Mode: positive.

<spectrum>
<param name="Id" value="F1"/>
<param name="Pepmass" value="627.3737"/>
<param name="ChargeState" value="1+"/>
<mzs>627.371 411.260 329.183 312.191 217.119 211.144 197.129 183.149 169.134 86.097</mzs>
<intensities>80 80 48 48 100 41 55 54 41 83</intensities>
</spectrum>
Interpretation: [M+H]+ of C29H50N6O9; a weak lead is CCC(C)C(NC(=O)C1CCCN1C(=O)C(N)C(C)C)C(=O)NC(C(=O)N1CCCC1C(=O)NC(C(=O)O)C(C)O)C(C)O or something close to it. Likely class: Polypeptides. Retention 1.9 min.
Assigned peaks: m/z 86.097 C5H12N+; m/z 169.134 C9H17N2O+; m/z 183.149 C10H19N2O+; m/z 197.129 C10H17N2O2+; m/z 211.144 C11H19N2O2+; m/z 217.119 C9H17N2O4+; m/z 312.191 C15H26N3O4+; m/z 329.183 C14H25N4O5+; m/z 627.371 precursor
Chance of each structure for C29H50N6O9 [M+H]+: CCC(C)C(NC(=O)C1CCCN1C(=O)C(N)C(C)C)C(=O)NC(C(=O)N1CCCC1C(=O)NC(C(=O)O)C(C)O)C(C)O (0.26); CC(C)CC(NC(=O)C1CCCN1C(=O)C(N)C(C)C)C(=O)NC(C(=O)N1CCCC1C(=O)NC(C(=O)O)C(C)O)C(C)O (in silico) (0.06); none of these (0.68)

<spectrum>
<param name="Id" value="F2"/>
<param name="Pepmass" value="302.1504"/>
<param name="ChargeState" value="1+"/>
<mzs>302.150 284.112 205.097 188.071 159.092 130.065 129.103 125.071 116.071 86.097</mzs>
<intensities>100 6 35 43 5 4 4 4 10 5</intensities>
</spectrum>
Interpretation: [M+H]+ of C16H19N3O3; a weak lead is prolyltryptophan, O=C(O)C(Cc1c[nH]c2ccccc12)NC(=O)C1CCCN1 or something close to it. Retention 2.0 min.
Assigned peaks: m/z 86.097 C5H12N+; m/z 116.071 C5H10NO2+; m/z 125.071 C6H9N2O+; m/z 129.103 C6H13N2O+; m/z 130.065 C9H8N+; m/z 159.092 C10H11N2+; m/z 188.071 C11H10NO2+; m/z 205.097 C11H13N2O2+ (loss of C5H7NO); m/z 302.150 precursor
Chance of each structure for C16H19N3O3 [M+H]+: prolyltryptophan, O=C(O)C(Cc1c[nH]c2ccccc12)NC(=O)C1CCCN1 (0.68); none of these (0.32)

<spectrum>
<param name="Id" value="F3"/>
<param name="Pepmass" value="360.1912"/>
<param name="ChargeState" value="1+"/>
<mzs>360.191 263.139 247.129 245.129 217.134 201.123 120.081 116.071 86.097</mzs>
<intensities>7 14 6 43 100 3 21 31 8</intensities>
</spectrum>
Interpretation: [M+H]+ of C19H25N3O4; probably Pro-Phe-Pro, O=C(NC(Cc1ccccc1)C(=O)N1CCCC1C(=O)O)C1CCCN1 or a near isomer. Likely class: Polypeptides. Retention 2.2 min.
Assigned peaks: m/z 86.097 C5H12N+; m/z 116.071 C5H10NO2+; m/z 120.081 C8H10N+; m/z 217.134 C13H17N2O+; m/z 245.129 C14H17N2O2+; m/z 263.139 C14H19N2O3+ (loss of C5H7NO); m/z 360.191 precursor
Chance of each structure for C19H25N3O4 [M+H]+: Pro-Phe-Pro, O=C(NC(Cc1ccccc1)C(=O)N1CCCC1C(=O)O)C1CCCN1 (0.75); Phe-Pro-Pro, NC(Cc1ccccc1)C(=O)N1CCCC1C(=O)N1CCCC1C(=O)O (0.08); none of these (0.17)

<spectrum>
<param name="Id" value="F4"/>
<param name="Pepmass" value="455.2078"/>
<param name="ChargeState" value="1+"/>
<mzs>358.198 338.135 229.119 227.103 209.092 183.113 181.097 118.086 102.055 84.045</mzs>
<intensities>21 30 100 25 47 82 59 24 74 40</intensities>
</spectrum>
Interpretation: Fragments with one fitting formula: 118.086 C5H12NO2+, 102.055 C4H8NO2+, 84.045 C4H6NO+. Often a marker: 84.045 (glutamate or glutamine fragment); isomers are possible. Retention 2.0 min.

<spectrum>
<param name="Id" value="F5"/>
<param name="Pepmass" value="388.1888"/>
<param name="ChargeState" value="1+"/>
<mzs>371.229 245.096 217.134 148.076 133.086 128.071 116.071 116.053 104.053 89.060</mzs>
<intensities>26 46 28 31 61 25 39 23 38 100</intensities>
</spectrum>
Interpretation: Best ion formula, uncertain: C20H26N3O5+. A better scan would help confirm this. Retention 1.9 min.
Assigned peaks: m/z 116.071 C5H10NO2+; m/z 128.071 C6H10NO2+; m/z 148.076 C9H10NO+; m/z 217.134 C13H17N2O+; m/z 245.096 C18H13O+

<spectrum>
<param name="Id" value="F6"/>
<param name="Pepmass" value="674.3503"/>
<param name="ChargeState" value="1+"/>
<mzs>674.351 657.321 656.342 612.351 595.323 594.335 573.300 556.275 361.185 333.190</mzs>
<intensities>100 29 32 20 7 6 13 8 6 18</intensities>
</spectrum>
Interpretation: Best ion formula, uncertain: C30H49N7NaO9+. Retention 2.2 min.
Assigned peaks: m/z 573.300 C26H42N6NaO7+; m/z 595.323 C29H44N6NaO6+ (loss of CH5NO3); m/z 612.351 C29H47N7NaO6+ (loss of CH2O3); m/z 657.321 C30H46N6NaO9+ (loss of NH3); m/z 674.351 precursor

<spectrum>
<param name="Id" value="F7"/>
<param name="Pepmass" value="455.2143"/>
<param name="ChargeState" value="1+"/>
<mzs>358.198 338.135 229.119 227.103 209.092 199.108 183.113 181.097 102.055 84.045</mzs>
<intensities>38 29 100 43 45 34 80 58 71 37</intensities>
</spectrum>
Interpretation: Best ion formula, uncertain: C20H31N4O8+. Retention 2.0 min.
Assigned peaks: m/z 84.045 C4H6NO+; m/z 102.055 C4H8NO2+; m/z 181.097 C9H13N2O2+; m/z 183.113 C9H15N2O2+; m/z 199.108 C9H15N2O3+; m/z 209.092 C10H13N2O3+; m/z 227.103 C10H15N2O4+; m/z 229.119 C10H17N2O4+; m/z 338.135 C15H20N3O6+; m/z 358.198 C16H28N3O6+ (loss of C4H3NO2)
Chance of each structure for C20H32N4O9 [M+H-H2O]+: CC(C)C(NC(=O)C(CCC(=O)O)NC(=O)C1CCCN1C(=O)C(N)CCC(=O)O)C(=O)O (in silico) (0.12); none of these (0.88)

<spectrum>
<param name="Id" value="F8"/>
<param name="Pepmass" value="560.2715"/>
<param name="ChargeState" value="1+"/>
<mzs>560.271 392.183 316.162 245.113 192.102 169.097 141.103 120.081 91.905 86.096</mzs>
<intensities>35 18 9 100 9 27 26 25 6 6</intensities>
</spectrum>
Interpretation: [M+H]+ of C27H37N5O8; probably CC(N)C(=O)N1CCCC1C(=O)NC(Cc1ccccc1)C(=O)N1CCCC1C(=O)NC(CCC(=O)O)C(=O)O or a near isomer. Retention 2.3 min.
Assigned peaks: m/z 86.096 C5H12N+; m/z 120.081 C8H10N+; m/z 141.103 C7H13N2O+; m/z 169.097 C8H13N2O2+; m/z 192.102 C11H14NO2+; m/z 245.113 C10H17N2O5+; m/z 316.162 C12H22N5O5+; m/z 560.271 precursor
Chance of each structure for C27H37N5O8 [M+H]+: CC(N)C(=O)N1CCCC1C(=O)NC(Cc1ccccc1)C(=O)N1CCCC1C(=O)NC(CCC(=O)O)C(=O)O (0.74); none of these (0.26)

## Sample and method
Source: Bacillus subtilis
Instrument: Q Exactive
Study: Bacillus-Fungus interaction IV
Accession: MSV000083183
